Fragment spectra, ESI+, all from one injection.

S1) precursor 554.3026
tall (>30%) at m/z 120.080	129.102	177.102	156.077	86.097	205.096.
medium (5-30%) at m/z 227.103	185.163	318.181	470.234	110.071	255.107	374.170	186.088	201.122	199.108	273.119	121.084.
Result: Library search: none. No confident formula. Small ions: 86.097 C5H12N+. Commonly read as 86.097 (leucine or isoleucine immonium), though other structures fit. Eluted at 4.4 min.

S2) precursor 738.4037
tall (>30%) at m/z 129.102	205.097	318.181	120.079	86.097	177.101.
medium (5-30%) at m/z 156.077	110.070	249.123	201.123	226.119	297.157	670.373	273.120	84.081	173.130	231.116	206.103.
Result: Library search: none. No confident formula. Small ions: 86.097 C5H12N+, 84.081 C5H10N+. Commonly read as 86.097 (leucine or isoleucine immonium), though other structures fit. Eluted at 4.4 min.

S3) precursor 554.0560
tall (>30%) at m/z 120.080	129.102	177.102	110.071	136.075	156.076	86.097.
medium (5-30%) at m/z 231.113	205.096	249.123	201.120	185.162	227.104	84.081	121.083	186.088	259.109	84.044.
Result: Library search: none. No confident formula. Small ions: 86.097 C5H12N+, 84.081 C5H10N+. Commonly read as 86.097 (leucine or isoleucine immonium), though other structures fit. Eluted at 4.4 min.

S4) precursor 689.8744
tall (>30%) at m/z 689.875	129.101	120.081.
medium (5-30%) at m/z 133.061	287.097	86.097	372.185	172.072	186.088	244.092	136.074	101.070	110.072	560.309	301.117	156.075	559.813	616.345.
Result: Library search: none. No confident formula. Small ions: 101.070 C4H9N2O+, 86.097 C5H12N+. Commonly read as 86.097 (leucine or isoleucine immonium), though other structures fit. Eluted at 4.4 min.

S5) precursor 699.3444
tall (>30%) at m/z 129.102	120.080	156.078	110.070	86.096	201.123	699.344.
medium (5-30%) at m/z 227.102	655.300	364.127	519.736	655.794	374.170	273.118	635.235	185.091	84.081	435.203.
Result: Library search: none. No confident formula. Small ions: 86.096 C5H12N+, 84.081 C5H10N+. Commonly read as 86.096 (leucine or isoleucine immonium), though other structures fit. Eluted at 4.5 min.

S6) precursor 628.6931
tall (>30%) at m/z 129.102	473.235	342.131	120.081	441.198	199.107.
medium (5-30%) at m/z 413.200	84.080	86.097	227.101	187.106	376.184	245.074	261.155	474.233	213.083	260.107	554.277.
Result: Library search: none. No confident formula. Small ions: 120.081 C8H10N+, 86.097 C5H12N+, 84.080 C5H10N+. Commonly read as 120.081 (phenylalanine immonium), 84.080 (lysine or pipecolate immonium), though other structures fit. Eluted at 4.5 min.

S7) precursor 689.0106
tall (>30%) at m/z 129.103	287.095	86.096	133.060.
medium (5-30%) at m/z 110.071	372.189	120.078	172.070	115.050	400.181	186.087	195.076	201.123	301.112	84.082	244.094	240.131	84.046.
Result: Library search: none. No confident formula. Small ions: 172.070 C6H10N3O3+, 86.096 C5H12N+, 84.082 C5H10N+, 84.046 C4H6NO+. Commonly read as 86.096 (leucine or isoleucine immonium), 84.082 (lysine or pipecolate immonium), 84.046 (glutamate or glutamine fragment), though other structures fit. Eluted at 4.5 min.

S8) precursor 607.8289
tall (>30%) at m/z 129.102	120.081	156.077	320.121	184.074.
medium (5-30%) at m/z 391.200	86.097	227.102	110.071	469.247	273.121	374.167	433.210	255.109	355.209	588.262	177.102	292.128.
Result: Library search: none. No confident formula. Small ions: 120.081 C8H10N+, 86.097 C5H12N+. Commonly read as 120.081 (phenylalanine immonium), though other structures fit. Eluted at 4.5 min.

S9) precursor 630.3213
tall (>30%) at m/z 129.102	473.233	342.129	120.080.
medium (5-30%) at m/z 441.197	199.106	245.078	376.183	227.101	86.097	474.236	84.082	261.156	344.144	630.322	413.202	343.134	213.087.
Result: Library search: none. No confident formula. Small ions: 86.097 C5H12N+. Commonly read as 86.097 (leucine or isoleucine immonium), though other structures fit. Eluted at 4.5 min.

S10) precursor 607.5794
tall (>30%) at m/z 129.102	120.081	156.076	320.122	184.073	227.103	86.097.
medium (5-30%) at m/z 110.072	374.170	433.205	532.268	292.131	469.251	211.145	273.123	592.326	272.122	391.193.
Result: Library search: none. No confident formula. Small ions: 120.081 C8H10N+, 86.097 C5H12N+. Commonly read as 120.081 (phenylalanine immonium), though other structures fit. Eluted at 4.5 min.

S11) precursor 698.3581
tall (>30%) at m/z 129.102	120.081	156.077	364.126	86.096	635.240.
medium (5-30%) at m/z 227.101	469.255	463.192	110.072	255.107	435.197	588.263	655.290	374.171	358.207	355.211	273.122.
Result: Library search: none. No confident formula. Small ions: 120.081 C8H10N+, 86.096 C5H12N+. Commonly read as 120.081 (phenylalanine immonium), 86.096 (leucine or isoleucine immonium), though other structures fit. Eluted at 4.5 min.

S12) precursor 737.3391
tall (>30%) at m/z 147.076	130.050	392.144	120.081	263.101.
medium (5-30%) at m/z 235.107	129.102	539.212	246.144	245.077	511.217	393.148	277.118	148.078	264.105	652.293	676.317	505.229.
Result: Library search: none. No confident formula. Small ions: 120.081 C8H10N+. Commonly read as 120.081 (phenylalanine immonium), though other structures fit. Eluted at 4.5 min.

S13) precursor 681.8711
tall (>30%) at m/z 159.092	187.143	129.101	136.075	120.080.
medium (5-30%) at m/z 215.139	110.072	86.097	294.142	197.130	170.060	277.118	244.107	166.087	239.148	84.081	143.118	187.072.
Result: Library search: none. No confident formula. Small ions: 86.097 C5H12N+, 84.081 C5H10N+. Commonly read as 86.097 (leucine or isoleucine immonium), though other structures fit. Eluted at 4.5 min.

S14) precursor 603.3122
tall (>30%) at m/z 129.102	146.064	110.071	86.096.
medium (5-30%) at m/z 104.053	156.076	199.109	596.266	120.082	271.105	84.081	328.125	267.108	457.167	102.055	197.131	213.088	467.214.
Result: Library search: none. No confident formula. Small ions: 120.082 C8H10N+, 102.055 C4H8NO2+, 86.096 C5H12N+, 84.081 C5H10N+. Commonly read as 120.082 (phenylalanine immonium), 86.096 (leucine or isoleucine immonium), 84.081 (lysine or pipecolate immonium), though other structures fit. Eluted at 4.5 min.

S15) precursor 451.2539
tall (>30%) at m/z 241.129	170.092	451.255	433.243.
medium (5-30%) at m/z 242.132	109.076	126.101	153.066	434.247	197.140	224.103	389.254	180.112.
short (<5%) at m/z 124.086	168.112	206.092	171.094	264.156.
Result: C22H35N4O6+; most likely C22H34N4O6 as [M+H]+. No structure assigned. Eluted at 4.6 min.
Peaks:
  109.076: C6H9N2+
  124.086: C6H10N3+
  126.101: C6H12N3+
  153.066: C7H9N2O2+
  168.112: C8H14N3O+
  170.092: C7H12N3O2+
  180.112: C9H14N3O+
  197.140: C9H17N4O+
  206.092: C10H12N3O2+
  224.103: C10H14N3O3+
  241.129: C10H17N4O3+
  389.254: C21H33N4O3+
  433.243: C22H33N4O5+
  451.255: precursor

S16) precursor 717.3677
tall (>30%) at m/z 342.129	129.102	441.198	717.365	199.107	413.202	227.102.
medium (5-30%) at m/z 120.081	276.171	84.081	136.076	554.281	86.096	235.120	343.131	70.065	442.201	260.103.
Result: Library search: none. No confident formula. Small ions: 120.081 C8H10N+, 86.096 C5H12N+, 84.081 C5H10N+, 70.065 C4H8N+. Commonly read as 120.081 (phenylalanine immonium), 86.096 (leucine or isoleucine immonium), 84.081 (lysine or pipecolate immonium), though other structures fit. Eluted at 4.6 min.

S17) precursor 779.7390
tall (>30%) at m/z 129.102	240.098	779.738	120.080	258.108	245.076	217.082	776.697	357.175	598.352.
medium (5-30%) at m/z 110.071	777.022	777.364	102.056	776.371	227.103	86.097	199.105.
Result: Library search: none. No confident formula. Small ions: 102.056 C4H8NO2+, 86.097 C5H12N+. Commonly read as 86.097 (leucine or isoleucine immonium), though other structures fit. Eluted at 4.6 min.

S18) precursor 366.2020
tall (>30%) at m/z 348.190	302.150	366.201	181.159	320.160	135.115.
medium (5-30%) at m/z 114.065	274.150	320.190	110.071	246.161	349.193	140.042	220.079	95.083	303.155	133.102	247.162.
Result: C18H28N3O5+; most likely C18H27N3O5 as [M+H]+. No structure assigned. Eluted at 4.6 min.
Possible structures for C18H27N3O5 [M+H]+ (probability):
  CCNC(=O)Nc1ccc(C(O)C2COCC(=O)N2CCOCC)cc1: 0.14
  CCOC(=O)C(O)CCc1nc2cc(N(CCO)CCO)ccc2n1C (in silico): 0.05
  CCOC(=O)CCCc1nc2cc(N(CCO)CCO)c(O)cc2n1C (in silico): 0.05
  CCOC(=O)CCCc1nc2cc(N(CCO)CCO)cc(O)c2n1C (in silico): 0.03
  not listed: 0.73
Peaks:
  110.071: C5H8N3+
  114.065: C4H8N3O+
  133.102: C10H13+
  181.159: C12H21O+
  246.161: C14H20N3O+
  302.150: C16H20N3O3+
  320.160: C16H22N3O4+
  348.190: C18H26N3O4+
  366.201: precursor

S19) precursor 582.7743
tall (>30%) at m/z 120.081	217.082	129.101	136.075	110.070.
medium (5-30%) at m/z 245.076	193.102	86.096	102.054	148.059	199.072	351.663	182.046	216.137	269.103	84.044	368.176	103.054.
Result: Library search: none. No confident formula. Small ions: 120.081 C8H10N+, 103.054 C8H7+, 102.054 C4H8NO2+, 86.096 C5H12N+. Commonly read as 120.081 (phenylalanine immonium), though other structures fit. Eluted at 4.6 min.

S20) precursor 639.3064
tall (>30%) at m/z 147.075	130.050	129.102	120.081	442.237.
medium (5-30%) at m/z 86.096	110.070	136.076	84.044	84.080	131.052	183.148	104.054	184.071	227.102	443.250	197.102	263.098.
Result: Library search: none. No confident formula. Small ions: 147.075 C5H11N2O3+, 130.050 C5H8NO3+, 120.081 C8H10N+, 86.096 C5H12N+, 84.080 C5H10N+, 84.044 C4H6NO+. Commonly read as 120.081 (phenylalanine immonium), 84.044 (glutamate or glutamine fragment), though other structures fit. Eluted at 4.6 min.

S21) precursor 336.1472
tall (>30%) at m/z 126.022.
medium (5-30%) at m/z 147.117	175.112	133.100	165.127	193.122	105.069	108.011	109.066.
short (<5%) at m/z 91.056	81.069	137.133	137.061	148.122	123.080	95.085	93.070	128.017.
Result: Tentative composition C14H26NO6S+. Eluted at 4.7 min.
Peaks:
  81.069: C6H9+
  91.056: C4H11S+
  105.069: C8H9+
  108.011: C2H6NO2S+
  109.066: C7H9O+
  126.022: C2H8NO3S+
  133.100: C10H13+
  137.133: C10H17+
  147.117: C11H15+
  165.127: C11H17O+
  175.112: C12H15O+
  193.122: C12H17O2+

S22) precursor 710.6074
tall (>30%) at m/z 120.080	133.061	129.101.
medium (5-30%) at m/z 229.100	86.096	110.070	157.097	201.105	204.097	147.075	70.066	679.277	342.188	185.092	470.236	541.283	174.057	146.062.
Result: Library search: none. No confident formula. Small ions: 147.075 C5H11N2O3+, 86.096 C5H12N+, 70.066 C4H8N+. Commonly read as 86.096 (leucine or isoleucine immonium), though other structures fit. Eluted at 4.7 min.

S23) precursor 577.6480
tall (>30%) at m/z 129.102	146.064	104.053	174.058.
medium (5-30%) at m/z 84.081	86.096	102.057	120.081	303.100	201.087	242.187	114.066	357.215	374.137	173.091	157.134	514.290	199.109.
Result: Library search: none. No confident formula. Small ions: 120.081 C8H10N+, 86.096 C5H12N+, 84.081 C5H10N+. Commonly read as 120.081 (phenylalanine immonium), 86.096 (leucine or isoleucine immonium), 84.081 (lysine or pipecolate immonium), though other structures fit. Eluted at 4.7 min.

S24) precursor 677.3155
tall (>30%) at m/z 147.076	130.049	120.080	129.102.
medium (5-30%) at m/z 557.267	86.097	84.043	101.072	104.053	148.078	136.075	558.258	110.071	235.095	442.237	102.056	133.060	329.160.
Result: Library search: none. No confident formula. Small ions: 102.056 C4H8NO2+, 101.072 C4H9N2O+, 86.097 C5H12N+. Eluted at 4.7 min.

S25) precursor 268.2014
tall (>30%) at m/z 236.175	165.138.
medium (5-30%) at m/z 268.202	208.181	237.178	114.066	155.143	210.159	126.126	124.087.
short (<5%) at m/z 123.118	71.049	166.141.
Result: C14H26N3O2+; most likely C14H25N3O2 as [M+H]+. No structure assigned. Eluted at 4.7 min.
Peaks:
  71.049: C4H7O+
  114.066: C4H8N3O+
  123.118: C9H15+
  124.087: C6H10N3+
  155.143: C10H19O+
  165.138: C10H17N2+
  208.181: C12H22N3+
  210.159: C11H20N3O+
  236.175: C13H22N3O+
  268.202: precursor

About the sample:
Source given for the study: food metagenome
Instrument: maXis
Study design: Untargeted metabolomics of diverse complex food samples, including condiments, sauces, spices and sweeteners, extracted with ethanol. The study is a survey of food chemistry with no designed group comparison.
Preparation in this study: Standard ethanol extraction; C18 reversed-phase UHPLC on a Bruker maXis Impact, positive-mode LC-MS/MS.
This injection: material: chicken and gravy baby food; method: C18 RP-UHPLC, positive mode, maXis Impact; extract: ethanol
Study: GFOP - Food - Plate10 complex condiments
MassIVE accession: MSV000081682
